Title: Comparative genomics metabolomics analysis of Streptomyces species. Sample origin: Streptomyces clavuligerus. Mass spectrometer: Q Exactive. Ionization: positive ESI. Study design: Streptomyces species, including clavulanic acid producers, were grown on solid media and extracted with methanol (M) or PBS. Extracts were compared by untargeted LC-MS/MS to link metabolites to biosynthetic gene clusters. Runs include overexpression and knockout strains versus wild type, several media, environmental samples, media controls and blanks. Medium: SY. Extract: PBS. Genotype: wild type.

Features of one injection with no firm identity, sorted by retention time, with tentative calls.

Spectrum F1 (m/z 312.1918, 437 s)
110.072	100% (C5H8N3+)
70.066	85% (C4H8N+)
86.097	63% (C5H12N+)
267.189	56%
84.081	44% (C5H10N+)
84.045	35% (C4H6NO+)
111.075	28%
72.081	25% (C4H10N+)
156.077	19% (C6H10N3O2+)
136.076	17% (C8H10NO+)
ID: Likely formula C15H25N3O4 ([M+H]+, ion C15H26N3O4+). (p = 0.84)

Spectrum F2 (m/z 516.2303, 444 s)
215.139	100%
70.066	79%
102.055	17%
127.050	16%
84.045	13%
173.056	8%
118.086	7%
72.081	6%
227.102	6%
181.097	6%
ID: Small ions: 173.056 C6H9N2O4+, 127.050 C5H7N2O2+, 118.086 C5H12NO2+, 102.055 C4H8NO2+, 84.045 C4H6NO+, 72.081 C4H10N+, 70.066 C4H8N+. Possible markers: 70.066 (proline immonium). Ranked ion formulas (unconfirmed): C21H34N5O10+ (score 0.39, explains 91%).

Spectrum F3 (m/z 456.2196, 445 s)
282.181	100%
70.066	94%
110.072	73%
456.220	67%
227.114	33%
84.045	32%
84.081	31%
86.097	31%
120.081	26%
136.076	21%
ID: Small ions: 136.076 C8H10NO+, 120.081 C8H10N+, 110.072 C5H8N3+, 86.097 C5H12N+, 84.081 C5H10N+, 84.045 C4H6NO+. Possible markers: 136.076 (tyrosine immonium), 120.081 (phenylalanine immonium), 110.072 (histidine immonium).

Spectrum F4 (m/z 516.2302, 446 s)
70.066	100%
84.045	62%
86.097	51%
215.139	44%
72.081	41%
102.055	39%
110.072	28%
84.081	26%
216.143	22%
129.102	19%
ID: Small ions: 129.102 C6H13N2O+, 110.072 C5H8N3+, 102.055 C4H8NO2+, 86.097 C5H12N+, 84.081 C5H10N+, 84.045 C4H6NO+. Possible markers: 110.072 (histidine immonium), 86.097 (leucine or isoleucine immonium), 84.081 (lysine or pipecolate immonium).

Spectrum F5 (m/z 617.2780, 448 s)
70.066	100% (C4H8N+)
86.097	49% (C5H12N+)
84.045	47% (C4H6NO+)
215.139	47% (C10H19N2O3+)
216.143	27%
74.061	24% (C3H8NO+)
101.071	19% (C4H9N2O+)
181.097	18% (C9H13N2O2+)
263.106	17% (C16H13N3O+•)
133.061	16% (C4H9N2O3+)
ID: Likely formula C25H40N6O12 ([M+H]+, ion C25H41N6O12+). (p = 0.90)

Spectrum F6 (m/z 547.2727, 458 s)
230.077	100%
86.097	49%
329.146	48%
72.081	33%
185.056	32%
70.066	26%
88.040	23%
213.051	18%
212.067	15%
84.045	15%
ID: Small ions: 88.040 C3H6NO2+, 86.097 C5H12N+, 84.045 C4H6NO+. Possible markers: 84.045 (glutamate or glutamine fragment).

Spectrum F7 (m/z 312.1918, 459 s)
138.091	100% (C8H12NO+)
70.066	65% (C4H8N+)
86.097	61% (C5H12N+)
84.081	58% (C5H10N+)
201.123	42% (C9H17N2O3+)
110.072	24% (C5H8N3+)
82.066	22% (C5H8N+)
72.082	21% (C4H10N+)
120.081	16% (C8H10N+)
110.097	15% (C7H12N+)
ID: Likely formula C15H25N3O4 ([M+H]+, ion C15H26N3O4+). (p = 0.77)

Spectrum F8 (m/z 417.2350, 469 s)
86.097	100% (C5H12N+)
128.053	46%
87.100	32%
72.082	24% (C4H10N+)
187.108	23% (C8H15N2O3+)
70.066	18% (C4H8N+)
188.111	16%
215.103	12% (C9H15N2O4+)
84.081	12% (C5H10N+)
142.086	11% (C7H12NO2+)
ID: Ion formula probably C18H33N4O7+. This spectrum alone may not be enough to confirm it. (p = 0.63)

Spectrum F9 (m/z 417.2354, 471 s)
86.097	100% (C5H12N+)
72.082	49% (C4H10N+)
70.066	41% (C4H8N+)
87.100	28%
120.081	24% (C8H10N+)
116.071	18% (C5H10NO2+)
84.081	16% (C5H10N+)
110.072	16% (C5H8N3+)
84.045	15% (C4H6NO+)
184.170	13% (C11H22NO+)
ID: Ion formula probably C18H33N4O7+. (p = 0.66)

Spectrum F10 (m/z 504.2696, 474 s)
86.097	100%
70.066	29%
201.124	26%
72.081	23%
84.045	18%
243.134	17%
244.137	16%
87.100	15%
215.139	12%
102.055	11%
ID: Small ions: 102.055 C4H8NO2+, 86.097 C5H12N+, 84.045 C4H6NO+. Possible markers: 86.097 (leucine or isoleucine immonium), 84.045 (glutamate or glutamine fragment).

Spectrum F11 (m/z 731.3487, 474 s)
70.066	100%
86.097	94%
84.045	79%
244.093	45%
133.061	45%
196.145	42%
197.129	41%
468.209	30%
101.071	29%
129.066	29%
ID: Small ions: 129.066 C5H9N2O2+, 101.071 C4H9N2O+, 86.097 C5H12N+, 84.045 C4H6NO+. Possible markers: 86.097 (leucine or isoleucine immonium), 84.045 (glutamate or glutamine fragment).

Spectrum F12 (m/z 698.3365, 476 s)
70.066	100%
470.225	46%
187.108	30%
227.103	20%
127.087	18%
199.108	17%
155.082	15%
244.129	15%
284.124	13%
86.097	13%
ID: Small ions: 155.082 C7H11N2O2+, 127.087 C6H11N2O+, 86.097 C5H12N+.

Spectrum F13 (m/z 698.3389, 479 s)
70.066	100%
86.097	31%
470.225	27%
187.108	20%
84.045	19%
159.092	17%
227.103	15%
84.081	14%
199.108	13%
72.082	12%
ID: Small ions: 159.092 C10H11N2+, 86.097 C5H12N+, 84.081 C5H10N+, 84.045 C4H6NO+. Possible markers: 159.092 (tryptophan immonium), 86.097 (leucine or isoleucine immonium), 84.045 (glutamate or glutamine fragment).

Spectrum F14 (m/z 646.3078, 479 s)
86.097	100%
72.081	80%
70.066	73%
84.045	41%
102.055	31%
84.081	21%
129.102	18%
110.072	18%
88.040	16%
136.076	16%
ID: Small ions: 136.076 C8H10NO+, 129.102 C6H13N2O+, 110.072 C5H8N3+, 102.055 C4H8NO2+, 88.040 C3H6NO2+, 86.097 C5H12N+, 84.081 C5H10N+, 84.045 C4H6NO+. Possible markers: 136.076 (tyrosine immonium), 110.072 (histidine immonium), 86.097 (leucine or isoleucine immonium).

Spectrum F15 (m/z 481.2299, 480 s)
120.081	100% (C8H10N+)
86.097	93% (C5H12N+)
245.077	59% (C9H13N2O6+)
166.086	55% (C9H12NO2+)
70.066	54% (C4H8N+)
217.082	49% (C8H13N2O5+)
84.045	40% (C4H6NO+)
72.081	36% (C4H10N+)
136.076	31% (C8H10NO+)
102.055	28% (C4H8NO2+)
ID: Likely formula C22H32N4O8 ([M+H]+, ion C22H33N4O8+). This scan alone may not settle the call. (p = 0.78)

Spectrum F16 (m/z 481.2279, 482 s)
86.097	100% (C5H12N+)
120.081	93% (C8H10N+)
136.076	63% (C8H10NO+)
70.066	46% (C4H8N+)
72.082	37% (C4H10N+)
166.086	23% (C9H12NO2+)
84.045	23% (C4H6NO+)
84.081	20% (C5H10N+)
110.072	18% (C5H8N3+)
129.102	13% (C6H13N2O+)
ID: Likely formula C22H32N4O8 ([M+H]+, ion C22H33N4O8+). This scan alone may not settle the call. (p = 0.81)

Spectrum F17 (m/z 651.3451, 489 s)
110.072	100% (C5H8N3+)
537.285	28%
86.097	27% (C5H12N+)
70.066	17% (C4H8N+)
111.075	17%
164.082	12% (C8H10N3O+)
424.201	9%
120.081	8% (C8H10N+)
72.081	8% (C4H10N+)
266.186	7% (C14H24N3O2+)
ID: Ion formula probably C29H47N8O9+. This spectrum alone may not be enough to confirm it. (p = 0.55)

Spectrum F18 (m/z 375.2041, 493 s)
86.097	100% (C5H12N+)
188.071	83% (C11H10NO2+)
205.097	47% (C11H13N2O2+)
125.071	43% (C6H9N2O+)
262.119	37% (C13H16N3O3+)
120.081	28% (C8H10N+)
70.066	27% (C4H8N+)
72.081	23% (C4H10N+)
127.039	22% (C6H7O3+)
146.060	22% (C9H8NO+)
ID: Tentatively CCC(C)C(N)C(=O)NCC(=O)NC(Cc1c[nH]c2ccccc12)C(=O)O or a related isomer (C19H26N4O4, [M+H]+). (p = 0.52).
Chance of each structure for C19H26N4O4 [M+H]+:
- CCC(C)C(N)C(=O)NCC(=O)NC(Cc1c[nH]c2ccccc12)C(=O)O: 0.28
- something else: 0.72

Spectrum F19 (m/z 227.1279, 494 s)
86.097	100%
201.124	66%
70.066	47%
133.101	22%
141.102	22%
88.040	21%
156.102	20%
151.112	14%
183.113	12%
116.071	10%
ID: Small ions: 156.102 C8H14NO2+, 151.112 C10H15O+, 133.101 C10H13+, 86.097 C5H12N+. Possible markers: 86.097 (leucine or isoleucine immonium).

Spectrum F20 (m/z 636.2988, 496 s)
86.097	100% (C5H12N+)
427.202	22%
70.066	21% (C4H8N+)
84.045	21% (C4H6NO+)
168.077	21% (C7H10N3O2+)
619.291	18%
87.100	18%
140.082	17% (C6H10N3O+)
341.107	17% (C25H13N2+)
120.081	16% (C8H10N+)
ID: Likely formula C28H41N7O10 ([M+H]+, ion C28H42N7O10+). (p = 0.82)

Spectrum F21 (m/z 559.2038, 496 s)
136.076	100% (C8H10NO+)
86.097	42% (C5H12N+)
137.079	36%
120.081	35% (C8H10N+)
201.123	25% (C9H17N2O3+)
72.082	23% (C4H10N+)
266.186	22% (C14H24N3O2+)
70.066	20% (C4H8N+)
110.072	18% (C5H8N3+)
229.118	16% (C10H17N2O4+)
ID: Ion formula probably C26H31N4O10+. Class: Polypeptides. (p = 0.57)

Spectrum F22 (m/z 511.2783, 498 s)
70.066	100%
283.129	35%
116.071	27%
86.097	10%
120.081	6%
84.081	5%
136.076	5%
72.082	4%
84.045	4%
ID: Small ions: 120.081 C8H10N+, 116.071 C5H10NO2+, 86.097 C5H12N+, 84.081 C5H10N+.

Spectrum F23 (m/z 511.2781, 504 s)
70.066	100% (C4H8N+)
283.129	31% (C13H19N2O5+)
116.071	26% (C5H10NO2+)
86.097	9% (C5H12N+)
120.081	6% (C8H10N+)
ID: Ion formula probably C24H39N4O8+. This scan alone may not settle the call. (p = 0.51)

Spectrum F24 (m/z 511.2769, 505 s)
70.066	100% (C4H8N+)
283.129	35% (C13H19N2O5+)
116.071	27% (C5H10NO2+)
86.097	7% (C5H12N+)
120.081	5% (C8H10N+)
ID: Likely formula C24H38N4O8 ([M+H]+, ion C24H39N4O8+). This scan alone may not settle the call. (p = 0.79)

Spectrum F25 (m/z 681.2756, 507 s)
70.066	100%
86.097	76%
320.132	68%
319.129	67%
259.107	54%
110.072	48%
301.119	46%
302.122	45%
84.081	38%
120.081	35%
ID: Small ions: 120.081 C8H10N+, 110.072 C5H8N3+, 86.097 C5H12N+, 84.081 C5H10N+. Possible markers: 120.081 (phenylalanine immonium), 110.072 (histidine immonium), 86.097 (leucine or isoleucine immonium).

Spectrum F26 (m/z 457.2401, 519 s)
457.244	100% (precursor)
86.097	37% (C5H12N+)
70.066	15% (C4H8N+)
84.081	11% (C5H10N+)
120.081	8% (C8H10N+)
116.071	7% (C5H10NO2+)
72.082	7% (C4H10N+)
201.124	6% (C9H17N2O3+)
84.045	4% (C4H6NO+)
229.118	4% (C10H17N2O4+)
ID: Ion formula probably C19H33N6O7+. This spectrum alone may not be enough to confirm it. (p = 0.53)

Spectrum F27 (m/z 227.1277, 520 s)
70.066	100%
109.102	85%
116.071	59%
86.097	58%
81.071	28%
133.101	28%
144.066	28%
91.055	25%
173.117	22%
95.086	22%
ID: Mass differences fit C5H8O4 to 95.086, C6H10O4 to 81.071. Small ions: 173.117 C9H17O3+, 133.101 C10H13+, 109.102 C8H13+, 95.086 C7H11+, 91.055 C7H7+, 86.097 C5H12N+, 81.071 C6H9+. Possible markers: 91.055 (benzyl or tropylium), 86.097 (leucine or isoleucine immonium).

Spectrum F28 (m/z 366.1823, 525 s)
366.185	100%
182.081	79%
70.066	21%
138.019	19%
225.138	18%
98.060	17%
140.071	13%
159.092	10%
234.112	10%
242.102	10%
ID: Small ions: 159.092 C10H11N2+, 140.071 C7H10NO2+, 98.060 C5H8NO+.

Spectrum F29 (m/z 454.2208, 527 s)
184.073	100% (C5H15NO4P+)
104.107	84% (C5H14NO+)
86.097	50% (C5H12N+)
454.218	38% (precursor)
313.118	35%
322.151	17%
125.000	15% (C2H6O4P+)
70.066	15% (C4H8N+)
84.081	9% (C5H10N+)
259.206	9% (C18H27O+)
ID: Tentatively the lipid LPC 11:2;O2 (C19H36NO9P, [M+H]+). (p = 0.70)

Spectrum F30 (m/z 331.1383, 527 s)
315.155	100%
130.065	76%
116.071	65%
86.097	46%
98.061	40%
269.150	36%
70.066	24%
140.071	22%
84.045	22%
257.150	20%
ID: Small ions: 140.071 C7H10NO2+, 130.065 C9H8N+, 116.071 C5H10NO2+, 98.061 C5H8NO+, 86.097 C5H12N+, 84.045 C4H6NO+. Possible markers: 130.065 (indole methylene), 86.097 (leucine or isoleucine immonium), 84.045 (glutamate or glutamine fragment).

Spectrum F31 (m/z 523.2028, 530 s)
70.066	100% (C4H8N+)
136.076	54% (C8H10NO+)
260.124	38% (C10H18N3O5+)
86.097	33% (C5H12N+)
261.128	29% (C19H17O+)
137.079	26%
127.087	21% (C6H11N2O+)
86.061	20% (C4H8NO+)
71.069	17%
236.092	16% (C12H14NO4+)
ID: Likely formula C23H30N4O10 ([M+H]+, ion C23H31N4O10+). (p = 0.88).
Chance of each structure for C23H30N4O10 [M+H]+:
- O=C(O)CCC(=O)NC(Cc1ccc(O)cc1)C(=O)NCC(=O)N1CCCC1C(=O)NC(CO)C(=O)O (in silico): 0.18
- something else: 0.82

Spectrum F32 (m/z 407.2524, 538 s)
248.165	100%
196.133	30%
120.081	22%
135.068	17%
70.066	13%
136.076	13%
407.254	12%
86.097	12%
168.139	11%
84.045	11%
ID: Small ions: 168.139 C10H18NO+, 136.076 C8H10NO+, 120.081 C8H10N+, 86.097 C5H12N+, 84.045 C4H6NO+. Possible markers: 120.081 (phenylalanine immonium).

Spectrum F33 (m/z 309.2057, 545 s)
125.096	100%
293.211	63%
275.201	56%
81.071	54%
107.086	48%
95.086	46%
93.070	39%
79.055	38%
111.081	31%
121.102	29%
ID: Small ions: 125.096 C8H13O+, 121.102 C9H13+, 111.081 C7H11O+, 107.086 C8H11+, 95.086 C7H11+, 93.070 C7H9+, 81.071 C6H9+, 79.055 C6H7+.

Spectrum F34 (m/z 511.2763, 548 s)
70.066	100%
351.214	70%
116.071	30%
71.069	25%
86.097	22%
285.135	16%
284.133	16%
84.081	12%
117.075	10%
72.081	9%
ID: Small ions: 116.071 C5H10NO2+, 86.097 C5H12N+, 84.081 C5H10N+, 72.081 C4H10N+. Possible markers: 86.097 (leucine or isoleucine immonium).
